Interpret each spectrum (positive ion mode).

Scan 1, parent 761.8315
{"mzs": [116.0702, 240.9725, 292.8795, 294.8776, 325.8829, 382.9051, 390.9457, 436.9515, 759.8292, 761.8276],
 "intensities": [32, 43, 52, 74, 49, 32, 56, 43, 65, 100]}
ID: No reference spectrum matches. No formula scored well. Fragments with one fitting formula: 116.0702 C5H10NO2+. Elutes at 365 s.

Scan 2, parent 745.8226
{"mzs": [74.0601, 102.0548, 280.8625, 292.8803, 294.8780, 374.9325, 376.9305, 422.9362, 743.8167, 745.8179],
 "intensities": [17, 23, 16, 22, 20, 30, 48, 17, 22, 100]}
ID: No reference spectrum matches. No formula scored well. Fragments with one fitting formula: 102.0548 C4H8NO2+, 74.0601 C3H8NO+. Elutes at 366 s.

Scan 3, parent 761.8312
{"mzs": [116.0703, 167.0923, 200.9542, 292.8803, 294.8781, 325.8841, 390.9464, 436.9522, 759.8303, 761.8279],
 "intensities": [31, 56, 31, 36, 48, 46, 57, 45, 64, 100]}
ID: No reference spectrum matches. No formula scored well. Fragments with one fitting formula: 116.0703 C5H10NO2+. Elutes at 366 s.

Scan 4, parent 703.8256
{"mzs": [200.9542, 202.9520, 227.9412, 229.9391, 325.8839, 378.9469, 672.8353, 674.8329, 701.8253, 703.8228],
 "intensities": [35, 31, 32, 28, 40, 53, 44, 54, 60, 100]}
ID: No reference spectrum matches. No formula scored well. Elutes at 367 s.

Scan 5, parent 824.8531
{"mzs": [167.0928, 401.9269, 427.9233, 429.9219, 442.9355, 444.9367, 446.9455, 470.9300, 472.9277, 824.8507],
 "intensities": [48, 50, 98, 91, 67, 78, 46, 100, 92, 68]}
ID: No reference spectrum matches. No formula scored well. Elutes at 369 s.

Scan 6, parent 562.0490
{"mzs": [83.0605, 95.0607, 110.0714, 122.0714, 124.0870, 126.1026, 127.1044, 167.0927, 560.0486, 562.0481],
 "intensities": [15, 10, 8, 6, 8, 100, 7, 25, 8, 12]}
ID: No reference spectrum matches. No formula scored well. Fragments with one fitting formula: 126.1026 C6H12N3+, 124.0870 C6H10N3+, 110.0714 C5H8N3+, 95.0607 C5H7N2+, 83.0605 C4H7N2+. Elutes at 370 s.

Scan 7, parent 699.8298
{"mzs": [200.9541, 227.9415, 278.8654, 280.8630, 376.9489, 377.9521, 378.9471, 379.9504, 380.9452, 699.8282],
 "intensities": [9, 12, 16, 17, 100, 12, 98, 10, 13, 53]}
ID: Reads as inorganic or metal-containing ion. Estimated probability 0.80. Elutes at 372 s.

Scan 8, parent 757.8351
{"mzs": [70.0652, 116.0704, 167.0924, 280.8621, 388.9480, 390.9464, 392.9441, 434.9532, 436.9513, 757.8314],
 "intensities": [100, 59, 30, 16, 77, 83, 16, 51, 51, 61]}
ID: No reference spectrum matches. No formula scored well. Fragments with one fitting formula: 116.0704 C5H10NO2+, 70.0652 C4H8N+. Elutes at 374 s.

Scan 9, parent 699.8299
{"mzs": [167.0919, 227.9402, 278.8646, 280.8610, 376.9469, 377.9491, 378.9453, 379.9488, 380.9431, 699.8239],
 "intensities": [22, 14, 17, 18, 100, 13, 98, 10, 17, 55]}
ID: Reads as inorganic or metal-containing ion. Estimated probability 0.80. Elutes at 375 s.

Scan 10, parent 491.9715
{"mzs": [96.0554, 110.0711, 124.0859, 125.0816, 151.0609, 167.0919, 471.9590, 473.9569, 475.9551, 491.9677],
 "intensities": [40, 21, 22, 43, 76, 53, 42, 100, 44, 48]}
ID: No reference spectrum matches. No formula scored well. Fragments with one fitting formula: 125.0816 C5H9N4+, 110.0711 C5H8N3+, 96.0554 C4H6N3+. Elutes at 376 s.

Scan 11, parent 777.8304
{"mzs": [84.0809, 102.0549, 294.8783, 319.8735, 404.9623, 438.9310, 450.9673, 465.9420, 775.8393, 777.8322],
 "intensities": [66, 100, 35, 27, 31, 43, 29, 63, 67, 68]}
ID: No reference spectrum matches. No formula scored well. Fragments with one fitting formula: 102.0549 C4H8NO2+, 84.0809 C5H10N+. Elutes at 378 s.

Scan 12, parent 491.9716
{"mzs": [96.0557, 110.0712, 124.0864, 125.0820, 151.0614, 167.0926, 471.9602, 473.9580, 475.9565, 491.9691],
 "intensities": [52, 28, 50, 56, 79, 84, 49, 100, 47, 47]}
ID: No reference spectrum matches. No formula scored well. Fragments with one fitting formula: 151.0614 C6H7N4O+, 125.0820 C5H9N4+, 124.0864 C6H10N3+, 110.0712 C5H8N3+. Elutes at 378 s.

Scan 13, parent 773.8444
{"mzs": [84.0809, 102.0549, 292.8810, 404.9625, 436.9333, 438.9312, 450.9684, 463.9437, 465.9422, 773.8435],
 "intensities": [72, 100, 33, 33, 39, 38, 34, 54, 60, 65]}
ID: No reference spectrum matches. No formula scored well. Fragments with one fitting formula: 102.0549 C4H8NO2+, 84.0809 C5H10N+. Elutes at 378 s.

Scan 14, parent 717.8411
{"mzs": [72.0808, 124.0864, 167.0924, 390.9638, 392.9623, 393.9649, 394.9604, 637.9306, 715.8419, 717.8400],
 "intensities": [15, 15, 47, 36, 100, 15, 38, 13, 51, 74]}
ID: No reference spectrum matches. No formula scored well. Fragments with one fitting formula: 124.0864 C6H10N3+, 72.0808 C4H10N+. Elutes at 379 s.

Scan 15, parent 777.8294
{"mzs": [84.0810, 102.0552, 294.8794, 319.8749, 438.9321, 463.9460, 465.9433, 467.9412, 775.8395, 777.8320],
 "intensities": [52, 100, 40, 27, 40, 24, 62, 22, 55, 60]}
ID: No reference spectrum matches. No formula scored well. Fragments with one fitting formula: 102.0552 C4H8NO2+, 84.0810 C5H10N+. Elutes at 380 s.

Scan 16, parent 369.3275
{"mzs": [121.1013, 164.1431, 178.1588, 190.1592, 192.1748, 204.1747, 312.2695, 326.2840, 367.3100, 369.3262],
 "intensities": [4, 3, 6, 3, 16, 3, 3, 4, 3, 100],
 "label": ["C9H13+", "C11H18N+", "C12H20N+", "C13H20N+", "C13H22N+", "C14H22N+", "C22H34N+", "C23H36N+", "", "C25H41N2+ precursor"]}
ID: Ion C25H41N2+, likely [M+H]+ of C25H40N2; structure open. Estimated probability 0.74. Elutes at 380 s.
Candidates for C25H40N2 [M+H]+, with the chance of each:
  Haliclonadiamine, C1=CC2C(CC3CCCCC32)NCCCNC2CC3CCCCC3C2C=C1 (13%)
  something else (87%)

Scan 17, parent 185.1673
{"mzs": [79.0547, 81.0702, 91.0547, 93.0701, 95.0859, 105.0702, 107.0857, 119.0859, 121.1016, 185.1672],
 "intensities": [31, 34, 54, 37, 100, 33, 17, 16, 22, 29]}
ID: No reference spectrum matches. No formula scored well. Elutes at 381 s.

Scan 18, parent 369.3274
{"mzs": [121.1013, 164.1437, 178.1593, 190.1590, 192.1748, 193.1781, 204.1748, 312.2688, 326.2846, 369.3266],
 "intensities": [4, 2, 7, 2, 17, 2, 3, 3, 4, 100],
 "label": ["C9H13+", "C11H18N+", "C12H20N+", "C13H20N+", "C13H22N+", "", "C14H22N+", "C22H34N+", "C23H36N+", "C25H41N2+ precursor"]}
ID: Ion C25H41N2+, likely [M+H]+ of C25H40N2; structure open. Estimated probability 0.75. Elutes at 381 s.
Candidates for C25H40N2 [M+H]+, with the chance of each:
  Haliclonadiamine, C1=CC2C(CC3CCCCC32)NCCCNC2CC3CCCCC3C2C=C1 (13%)
  something else (87%)

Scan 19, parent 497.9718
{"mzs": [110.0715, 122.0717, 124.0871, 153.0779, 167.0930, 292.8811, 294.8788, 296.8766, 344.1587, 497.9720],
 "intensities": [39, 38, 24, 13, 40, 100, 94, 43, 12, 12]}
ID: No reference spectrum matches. No formula scored well. Elutes at 382 s.

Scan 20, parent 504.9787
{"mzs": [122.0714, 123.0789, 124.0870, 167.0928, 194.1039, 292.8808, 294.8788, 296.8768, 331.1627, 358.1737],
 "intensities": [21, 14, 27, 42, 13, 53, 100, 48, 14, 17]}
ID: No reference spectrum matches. No formula scored well. Fragments with one fitting formula: 124.0870 C6H10N3+, 122.0714 C6H8N3+. Elutes at 383 s.

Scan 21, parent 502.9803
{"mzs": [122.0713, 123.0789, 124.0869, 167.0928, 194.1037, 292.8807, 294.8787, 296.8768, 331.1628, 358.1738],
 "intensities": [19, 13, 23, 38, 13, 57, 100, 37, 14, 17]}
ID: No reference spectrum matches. No formula scored well. Fragments with one fitting formula: 124.0869 C6H10N3+, 122.0713 C6H8N3+. Elutes at 384 s.

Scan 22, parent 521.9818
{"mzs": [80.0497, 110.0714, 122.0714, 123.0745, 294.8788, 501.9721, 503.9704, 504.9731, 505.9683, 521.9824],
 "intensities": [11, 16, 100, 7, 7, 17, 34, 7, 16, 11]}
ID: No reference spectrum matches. No formula scored well. Mass differences fit H2O to 503.9704. Fragments with one fitting formula: 122.0714 C6H8N3+, 80.0497 C5H6N+. Elutes at 384 s.

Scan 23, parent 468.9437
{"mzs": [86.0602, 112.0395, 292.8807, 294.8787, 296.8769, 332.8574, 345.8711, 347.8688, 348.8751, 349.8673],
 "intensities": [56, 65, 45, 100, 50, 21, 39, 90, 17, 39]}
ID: Reads as inorganic or metal-containing ion. Estimated probability 0.80. Elutes at 386 s.

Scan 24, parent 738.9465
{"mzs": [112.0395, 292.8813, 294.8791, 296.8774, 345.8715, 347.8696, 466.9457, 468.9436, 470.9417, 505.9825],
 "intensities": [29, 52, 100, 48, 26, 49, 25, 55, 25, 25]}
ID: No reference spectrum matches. No formula scored well. Fragments with one fitting formula: 112.0395 C5H6NO2+. Elutes at 387 s.

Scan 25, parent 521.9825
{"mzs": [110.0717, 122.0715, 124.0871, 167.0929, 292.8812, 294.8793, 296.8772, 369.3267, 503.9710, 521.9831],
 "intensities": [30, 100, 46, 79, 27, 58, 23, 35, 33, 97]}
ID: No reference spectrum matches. No formula scored well. Mass differences fit H2O to 503.9710. Elutes at 387 s.

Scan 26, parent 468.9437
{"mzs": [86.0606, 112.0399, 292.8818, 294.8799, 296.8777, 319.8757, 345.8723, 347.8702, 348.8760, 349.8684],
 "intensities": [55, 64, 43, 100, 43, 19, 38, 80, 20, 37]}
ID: Reads as inorganic or metal-containing ion. Estimated probability 0.80. Elutes at 388 s.

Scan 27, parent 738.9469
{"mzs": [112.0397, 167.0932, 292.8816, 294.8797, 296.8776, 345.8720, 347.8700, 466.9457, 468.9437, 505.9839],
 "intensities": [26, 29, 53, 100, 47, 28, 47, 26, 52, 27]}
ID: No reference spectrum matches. No formula scored well. Fragments with one fitting formula: 112.0397 C5H6NO2+. Elutes at 388 s.

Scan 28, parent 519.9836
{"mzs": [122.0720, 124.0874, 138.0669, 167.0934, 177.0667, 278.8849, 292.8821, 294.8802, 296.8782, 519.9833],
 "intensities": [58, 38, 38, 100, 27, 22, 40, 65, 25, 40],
 "label": ["C6H8N3+", "C6H10N3+", "C6H8N3O+", "", "C9H9N2O2+", "", "", "C4H9Br2O5+", "C10H5Br2N+•", "C16H20Br2N5O5+ precursor"]}
ID: Tentative composition C16H20Br2N5O5+. This ion alone may not settle the call. Estimated probability 0.65. Elutes at 390 s.

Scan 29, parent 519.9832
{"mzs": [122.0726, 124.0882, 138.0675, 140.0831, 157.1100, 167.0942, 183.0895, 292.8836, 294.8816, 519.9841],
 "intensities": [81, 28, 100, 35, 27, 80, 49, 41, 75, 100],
 "label": ["C8H10O+•", "", "C8H10O2+•", "", "", "", "C9H13NO3+•", "", "", "C16H20Br2N5O5+ precursor"]}
ID: Tentative composition C16H20Br2N5O5+. This ion alone may not settle the call. Estimated probability 0.54. Elutes at 392 s.

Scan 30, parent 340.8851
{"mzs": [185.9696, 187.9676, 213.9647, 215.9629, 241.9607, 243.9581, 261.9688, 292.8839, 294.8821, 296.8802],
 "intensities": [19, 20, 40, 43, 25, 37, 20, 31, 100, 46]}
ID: Reads as inorganic or metal-containing ion. Estimated probability 0.80. Elutes at 394 s.

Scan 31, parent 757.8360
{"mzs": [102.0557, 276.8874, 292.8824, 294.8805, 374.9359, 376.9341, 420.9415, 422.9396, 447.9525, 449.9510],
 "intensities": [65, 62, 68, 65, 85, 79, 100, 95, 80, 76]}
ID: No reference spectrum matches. No formula scored well. Elutes at 402 s.

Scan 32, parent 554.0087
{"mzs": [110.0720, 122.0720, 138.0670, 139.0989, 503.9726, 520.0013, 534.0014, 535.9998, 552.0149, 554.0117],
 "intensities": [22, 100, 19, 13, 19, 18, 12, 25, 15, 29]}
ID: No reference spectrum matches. No formula scored well. Mass differences fit HF to 534.0014. Elutes at 402 s.

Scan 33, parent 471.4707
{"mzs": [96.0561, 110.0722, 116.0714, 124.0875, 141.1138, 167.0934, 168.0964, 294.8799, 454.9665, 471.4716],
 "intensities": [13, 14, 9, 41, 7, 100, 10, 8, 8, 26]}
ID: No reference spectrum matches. No formula scored well. Elutes at 404 s.

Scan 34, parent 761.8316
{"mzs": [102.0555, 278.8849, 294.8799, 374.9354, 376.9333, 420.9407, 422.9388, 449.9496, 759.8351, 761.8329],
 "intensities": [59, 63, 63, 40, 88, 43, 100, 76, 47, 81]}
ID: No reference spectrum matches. No formula scored well. Fragments with one fitting formula: 102.0555 C4H8NO2+. Elutes at 405 s.

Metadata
Species: Suberea (sponge)
Extract: dichloromethane-methanol (1:1)
Material: frozen sponge tissue
Method: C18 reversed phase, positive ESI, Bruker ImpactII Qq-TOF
Setting: Solomon Islands
Project: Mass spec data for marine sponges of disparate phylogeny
